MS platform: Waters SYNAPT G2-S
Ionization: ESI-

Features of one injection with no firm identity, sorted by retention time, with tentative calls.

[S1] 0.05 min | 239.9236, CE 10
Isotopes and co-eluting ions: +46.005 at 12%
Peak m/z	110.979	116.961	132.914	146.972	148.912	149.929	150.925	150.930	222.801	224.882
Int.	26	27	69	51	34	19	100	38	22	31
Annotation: Likely inorganic or metal-containing ion. A better scan would help confirm this. Estimated probability 0.78.

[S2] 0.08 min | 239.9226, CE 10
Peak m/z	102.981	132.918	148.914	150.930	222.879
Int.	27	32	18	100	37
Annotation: Likely inorganic or metal-containing ion. Estimated probability 0.80.

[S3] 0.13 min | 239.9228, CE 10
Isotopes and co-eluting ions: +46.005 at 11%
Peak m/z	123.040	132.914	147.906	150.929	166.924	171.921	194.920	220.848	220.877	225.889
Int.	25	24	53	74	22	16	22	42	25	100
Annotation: Likely inorganic or metal-containing ion. A better scan would help confirm this. Estimated probability 0.78.

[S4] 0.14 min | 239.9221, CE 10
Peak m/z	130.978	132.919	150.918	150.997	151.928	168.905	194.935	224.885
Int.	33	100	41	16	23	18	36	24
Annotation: Likely inorganic or metal-containing ion. A better scan would help confirm this. Estimated probability 0.78.

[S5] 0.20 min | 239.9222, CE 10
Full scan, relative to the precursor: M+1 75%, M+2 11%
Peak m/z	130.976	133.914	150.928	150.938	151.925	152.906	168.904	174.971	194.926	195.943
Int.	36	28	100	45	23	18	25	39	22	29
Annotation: Likely inorganic or metal-containing ion. A better scan would help confirm this. Estimated probability 0.78.

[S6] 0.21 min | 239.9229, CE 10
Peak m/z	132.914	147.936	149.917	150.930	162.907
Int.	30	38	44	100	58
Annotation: Likely inorganic or metal-containing ion. A better scan would help confirm this. Estimated probability 0.78.

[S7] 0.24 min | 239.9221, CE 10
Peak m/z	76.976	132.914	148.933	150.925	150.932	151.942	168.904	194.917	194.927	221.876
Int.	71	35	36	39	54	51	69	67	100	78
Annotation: Likely inorganic or metal-containing ion. A better scan would help confirm this. Estimated probability 0.78.

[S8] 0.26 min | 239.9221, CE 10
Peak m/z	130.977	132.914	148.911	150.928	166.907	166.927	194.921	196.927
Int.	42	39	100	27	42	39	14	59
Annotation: Likely inorganic or metal-containing ion. A better scan would help confirm this. Estimated probability 0.78.

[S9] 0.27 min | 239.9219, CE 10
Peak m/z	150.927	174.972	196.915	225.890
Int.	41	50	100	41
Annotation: Likely inorganic or metal-containing ion. A better scan would help confirm this. Estimated probability 0.78.

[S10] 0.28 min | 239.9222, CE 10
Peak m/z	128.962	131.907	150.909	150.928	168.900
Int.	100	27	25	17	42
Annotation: Likely inorganic or metal-containing ion. A better scan would help confirm this. Estimated probability 0.78.

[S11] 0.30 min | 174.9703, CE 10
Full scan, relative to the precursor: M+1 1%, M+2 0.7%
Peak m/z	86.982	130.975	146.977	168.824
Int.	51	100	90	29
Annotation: Ion formula probably C5H3O5S-. A better scan would help confirm this. Much of the strong signal is not assigned to this ion.

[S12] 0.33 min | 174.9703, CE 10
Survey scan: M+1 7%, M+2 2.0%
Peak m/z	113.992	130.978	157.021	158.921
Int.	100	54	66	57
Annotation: Ion formula probably C5H3O5S-. A better scan would help confirm this. Much of the strong signal is not assigned to this ion.

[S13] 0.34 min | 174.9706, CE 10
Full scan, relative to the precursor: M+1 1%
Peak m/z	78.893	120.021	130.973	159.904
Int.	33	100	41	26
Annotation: Ion formula probably C5H3O5S-. A better scan would help confirm this. Much of the strong signal is not assigned to this ion.

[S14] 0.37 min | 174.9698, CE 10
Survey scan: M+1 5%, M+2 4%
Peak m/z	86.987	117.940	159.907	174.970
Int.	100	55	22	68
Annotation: Ion formula probably C5H3O5S-. Much of the strong signal is not assigned to this ion.

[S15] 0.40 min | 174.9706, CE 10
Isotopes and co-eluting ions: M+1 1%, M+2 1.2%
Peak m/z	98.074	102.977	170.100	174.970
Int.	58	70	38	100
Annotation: Ion formula probably C5H3O5S-. A better scan would help confirm this. Much of the strong signal is not assigned to this ion.

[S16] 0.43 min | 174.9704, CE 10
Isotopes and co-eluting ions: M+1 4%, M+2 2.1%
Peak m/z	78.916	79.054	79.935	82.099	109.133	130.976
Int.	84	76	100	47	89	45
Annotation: Ion formula probably C5H3O5S-. A better scan would help confirm this. Much of the strong signal is not assigned to this ion.

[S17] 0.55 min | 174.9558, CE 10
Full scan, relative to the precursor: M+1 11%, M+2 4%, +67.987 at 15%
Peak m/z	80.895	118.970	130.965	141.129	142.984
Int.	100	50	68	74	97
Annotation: Likely inorganic or metal-containing ion. A better scan would help confirm this. Estimated probability 0.77.

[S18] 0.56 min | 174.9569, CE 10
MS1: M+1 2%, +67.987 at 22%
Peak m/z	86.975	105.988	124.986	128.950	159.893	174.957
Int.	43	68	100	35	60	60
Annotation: Likely inorganic or metal-containing ion. A better scan would help confirm this. Estimated probability 0.72.

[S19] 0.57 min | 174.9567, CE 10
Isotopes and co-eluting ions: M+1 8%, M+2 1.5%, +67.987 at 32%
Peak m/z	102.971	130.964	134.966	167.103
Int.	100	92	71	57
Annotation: Likely inorganic or metal-containing ion. A better scan would help confirm this. Estimated probability 0.78.

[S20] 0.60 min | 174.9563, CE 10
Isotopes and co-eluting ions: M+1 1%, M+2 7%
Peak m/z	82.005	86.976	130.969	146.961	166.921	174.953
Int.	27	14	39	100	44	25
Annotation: Likely inorganic or metal-containing ion. A better scan would help confirm this. Estimated probability 0.78.

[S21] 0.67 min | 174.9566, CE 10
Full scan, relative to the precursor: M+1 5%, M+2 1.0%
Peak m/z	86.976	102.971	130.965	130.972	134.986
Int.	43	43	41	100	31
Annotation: Likely inorganic or metal-containing ion. Estimated probability 0.80.

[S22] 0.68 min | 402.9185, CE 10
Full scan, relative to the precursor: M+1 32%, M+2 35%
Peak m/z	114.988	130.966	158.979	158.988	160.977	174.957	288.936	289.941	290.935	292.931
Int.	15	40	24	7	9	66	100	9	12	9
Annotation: Likely inorganic or metal-containing ion. Estimated probability 0.80.

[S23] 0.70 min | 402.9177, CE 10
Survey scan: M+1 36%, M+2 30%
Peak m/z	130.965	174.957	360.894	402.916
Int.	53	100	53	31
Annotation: Likely inorganic or metal-containing ion. A better scan would help confirm this. Estimated probability 0.78.

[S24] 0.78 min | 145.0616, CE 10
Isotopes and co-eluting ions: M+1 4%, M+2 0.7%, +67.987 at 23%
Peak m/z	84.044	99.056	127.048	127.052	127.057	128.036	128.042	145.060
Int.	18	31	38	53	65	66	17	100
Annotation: Ion formula probably C5H9N2O3-. This spectrum alone may not be enough to confirm it.

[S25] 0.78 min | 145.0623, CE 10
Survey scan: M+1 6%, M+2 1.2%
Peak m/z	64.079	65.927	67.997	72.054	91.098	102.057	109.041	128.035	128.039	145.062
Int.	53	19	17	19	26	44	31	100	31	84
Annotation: Mass differences fit NH3 to 128.035, HNCO to 102.057.

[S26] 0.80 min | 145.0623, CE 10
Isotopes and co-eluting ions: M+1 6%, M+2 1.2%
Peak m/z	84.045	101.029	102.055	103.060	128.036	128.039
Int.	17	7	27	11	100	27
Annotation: Mass differences fit NH3 to 128.036.

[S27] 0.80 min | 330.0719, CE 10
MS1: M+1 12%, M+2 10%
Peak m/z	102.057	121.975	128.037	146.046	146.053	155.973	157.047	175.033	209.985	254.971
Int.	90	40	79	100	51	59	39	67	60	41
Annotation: Unassigned.

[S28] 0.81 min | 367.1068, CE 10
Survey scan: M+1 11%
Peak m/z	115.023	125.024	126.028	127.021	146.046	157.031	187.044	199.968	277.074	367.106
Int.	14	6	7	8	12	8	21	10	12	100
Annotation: Mass differences fit C6H12O6 to 187.044.

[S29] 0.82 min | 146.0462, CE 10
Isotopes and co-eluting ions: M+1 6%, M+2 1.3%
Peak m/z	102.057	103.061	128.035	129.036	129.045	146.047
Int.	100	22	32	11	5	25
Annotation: Mass differences fit CO2 to 102.057.

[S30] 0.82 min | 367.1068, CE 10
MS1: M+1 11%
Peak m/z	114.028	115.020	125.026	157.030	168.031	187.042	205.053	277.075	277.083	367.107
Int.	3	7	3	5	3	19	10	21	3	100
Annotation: No confident match or formula.

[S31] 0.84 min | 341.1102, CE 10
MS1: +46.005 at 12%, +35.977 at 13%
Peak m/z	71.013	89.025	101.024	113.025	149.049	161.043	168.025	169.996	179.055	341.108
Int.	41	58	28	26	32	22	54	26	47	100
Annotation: No confident match or formula.

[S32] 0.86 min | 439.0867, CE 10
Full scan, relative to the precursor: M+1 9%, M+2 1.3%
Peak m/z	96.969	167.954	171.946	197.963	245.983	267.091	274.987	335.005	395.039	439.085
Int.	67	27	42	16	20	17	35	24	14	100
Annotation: Unknown.

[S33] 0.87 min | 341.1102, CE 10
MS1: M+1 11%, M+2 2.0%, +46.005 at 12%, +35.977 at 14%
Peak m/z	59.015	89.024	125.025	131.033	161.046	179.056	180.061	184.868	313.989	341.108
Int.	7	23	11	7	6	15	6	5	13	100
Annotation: Not annotated.

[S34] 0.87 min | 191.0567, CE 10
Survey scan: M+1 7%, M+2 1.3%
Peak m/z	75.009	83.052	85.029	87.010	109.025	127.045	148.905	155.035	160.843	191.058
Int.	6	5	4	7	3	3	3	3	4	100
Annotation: Mass differences fit 2 H2O to 155.035.
